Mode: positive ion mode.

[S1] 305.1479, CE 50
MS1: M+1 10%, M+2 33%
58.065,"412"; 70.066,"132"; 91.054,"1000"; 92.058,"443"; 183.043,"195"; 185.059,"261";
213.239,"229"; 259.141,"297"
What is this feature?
Unknown. It comes off at 469 s.

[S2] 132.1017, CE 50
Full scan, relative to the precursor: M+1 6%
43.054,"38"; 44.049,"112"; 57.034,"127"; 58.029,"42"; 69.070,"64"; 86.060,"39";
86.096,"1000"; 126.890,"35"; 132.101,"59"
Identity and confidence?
Likely Leucine, CC(C)CC(N)C(=O)O or a close isomer (C6H13NO2, [M+H]+). Likely class: Carboxylic acids and derivatives. Confidence 0.84. It comes off at 469 s.
Possible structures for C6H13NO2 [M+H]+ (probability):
Leucine, CC(C)CC(N)C(=O)O (84%)
not listed (16%)
Assigned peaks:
m/z 44.049 C2H6N+ loss of C4H8O2
m/z 57.034 C3H5O+ loss of C3H9NO
m/z 58.029 C2H4NO+ loss of C4H10O
m/z 69.070 C5H9+ loss of CH5NO2
m/z 86.096 C5H12N+ loss of CH2O2
m/z 132.101 precursor

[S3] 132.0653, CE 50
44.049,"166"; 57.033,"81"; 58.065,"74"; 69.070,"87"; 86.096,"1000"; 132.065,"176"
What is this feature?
The ion is C5H10NO3+. Much of the strong signal is not assigned to this ion. The spectrum may be mixed. It comes off at 469 s.

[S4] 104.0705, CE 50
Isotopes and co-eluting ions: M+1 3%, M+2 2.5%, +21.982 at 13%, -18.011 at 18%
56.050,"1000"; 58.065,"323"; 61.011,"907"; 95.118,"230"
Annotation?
Ion C4H10NO2+, likely [M+H]+ of C4H9NO2; structure open. Confidence 0.84. It comes off at 468 s.
Possible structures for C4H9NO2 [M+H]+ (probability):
(3-aminooxetan-3-yl)methanol, NC1(CO)COC1 (11%)
not listed (89%)
Assigned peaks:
m/z 56.050 C3H6N+ loss of CH4O2
m/z 58.065 C3H8N+ loss of CH2O2

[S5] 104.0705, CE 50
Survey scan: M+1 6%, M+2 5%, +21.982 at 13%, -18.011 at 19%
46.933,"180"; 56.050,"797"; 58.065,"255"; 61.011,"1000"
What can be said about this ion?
The ion is C4H10NO2+. This scan alone may not settle the call. It comes off at 472 s.

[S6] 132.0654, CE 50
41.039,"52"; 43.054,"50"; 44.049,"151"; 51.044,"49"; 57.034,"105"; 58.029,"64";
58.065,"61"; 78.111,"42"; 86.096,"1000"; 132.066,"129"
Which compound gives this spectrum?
The ion is C5H10NO3+. Much of the strong signal is not assigned to this ion. The spectrum may be mixed. It comes off at 473 s.

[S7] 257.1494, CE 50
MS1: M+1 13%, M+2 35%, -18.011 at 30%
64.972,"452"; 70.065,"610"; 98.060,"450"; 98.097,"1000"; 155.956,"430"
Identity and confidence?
Ion C12H21N2O4+, likely [M+H]+ of C12H20N2O4; structure open. Likely class: Carboxylic acids and derivatives. This scan alone may not settle the call. Confidence 0.71. It comes off at 469 s.
Possible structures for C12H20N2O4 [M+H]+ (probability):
CCC(C)C(NC(=O)CN1CCCC1=O)C(=O)O (9%)
CC(C)CC(NC(=O)C1CCCN1C=O)C(=O)O (in silico) (5%)
CCC(C)C(NC(=O)C1CCCN1C=O)C(=O)O (in silico) (5%)
CC(C)CC(NC(=O)CN1CCCC1=O)C(=O)O (3%)
not listed (78%)
Assigned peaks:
m/z 70.065 C4H8N+
m/z 98.060 C5H8NO+
m/z 98.097 C6H12N+

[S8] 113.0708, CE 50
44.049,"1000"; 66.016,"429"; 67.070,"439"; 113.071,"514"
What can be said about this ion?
Tentative composition C5H9N2O+. Confidence 0.85. The spectrum may be mixed. It comes off at 473 s.
Assigned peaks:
m/z 44.049 C2H6N+ loss of C3H3NO
m/z 113.071 precursor

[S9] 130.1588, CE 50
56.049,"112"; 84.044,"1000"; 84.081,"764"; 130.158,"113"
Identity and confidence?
Tentative composition C8H20N+. The call may need more than this one scan. Much of the strong signal is not assigned to this ion. The spectrum may be mixed. It comes off at 469 s.

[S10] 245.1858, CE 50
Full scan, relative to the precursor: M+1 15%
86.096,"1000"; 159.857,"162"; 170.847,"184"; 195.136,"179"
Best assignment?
Tentative composition C12H25N2O3+. Likely class: Carboxylic acids and derivatives. Confidence 0.68. It comes off at 471 s.
Possible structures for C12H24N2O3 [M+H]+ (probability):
Leucylleucine, CC(C)CC(N)C(=O)NC(CC(C)C)C(=O)O (26%)
not listed (74%)
Assigned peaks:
m/z 86.096 C5H12N+

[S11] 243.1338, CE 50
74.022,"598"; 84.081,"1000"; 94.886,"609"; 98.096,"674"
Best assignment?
The ion is C11H19N2O4+. This scan alone may not settle the call. Confidence 0.96. The spectrum may be mixed. It comes off at 471 s.
Assigned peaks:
m/z 84.081 C5H10N+
m/z 98.096 C6H12N+

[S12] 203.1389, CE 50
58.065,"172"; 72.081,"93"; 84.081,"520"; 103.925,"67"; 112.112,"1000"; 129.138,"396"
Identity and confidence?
Ion C9H19N2O3+, likely [M+H]+ of C9H18N2O3; structure open. Confidence 0.73. The spectrum may be mixed. It comes off at 472 s.
Assigned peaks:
m/z 58.065 C3H8N+
m/z 72.081 C4H10N+
m/z 84.081 C5H10N+
m/z 112.112 C7H14N+ loss of C2H5NO3
m/z 129.138 C7H17N2+ loss of C2H2O3

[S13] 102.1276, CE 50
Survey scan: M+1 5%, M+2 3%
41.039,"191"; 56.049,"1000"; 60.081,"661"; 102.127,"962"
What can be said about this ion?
The ion is C6H16N+. It comes off at 468 s.

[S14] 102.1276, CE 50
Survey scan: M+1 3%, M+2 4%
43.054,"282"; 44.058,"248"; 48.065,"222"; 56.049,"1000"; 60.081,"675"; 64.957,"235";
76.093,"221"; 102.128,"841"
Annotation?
The ion is C6H16N+. It comes off at 472 s.

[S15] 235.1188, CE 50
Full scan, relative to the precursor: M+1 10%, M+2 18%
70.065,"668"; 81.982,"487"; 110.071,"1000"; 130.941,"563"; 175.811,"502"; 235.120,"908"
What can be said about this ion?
Tentatively Cyclo(his-pro), O=C1C(Cc2cnc[nH]2)N=C(O)C2CCCN12 or a related isomer (C11H14N4O2, [M+H]+). Likely class: Carboxylic acids and derivatives. Confidence 0.64. It comes off at 472 s.
Possible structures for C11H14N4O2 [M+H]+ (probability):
Cyclo(his-pro), O=C1C(Cc2cnc[nH]2)N=C(O)C2CCCN12 (32%)
not listed (68%)
Assigned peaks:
m/z 70.065 C4H8N+
m/z 110.071 C5H8N3+
m/z 235.120 precursor

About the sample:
Acquired on: Thermo Orbitrap Exploris 240
Run type: blank
Sample metadata: material: Bacterial cells
Project: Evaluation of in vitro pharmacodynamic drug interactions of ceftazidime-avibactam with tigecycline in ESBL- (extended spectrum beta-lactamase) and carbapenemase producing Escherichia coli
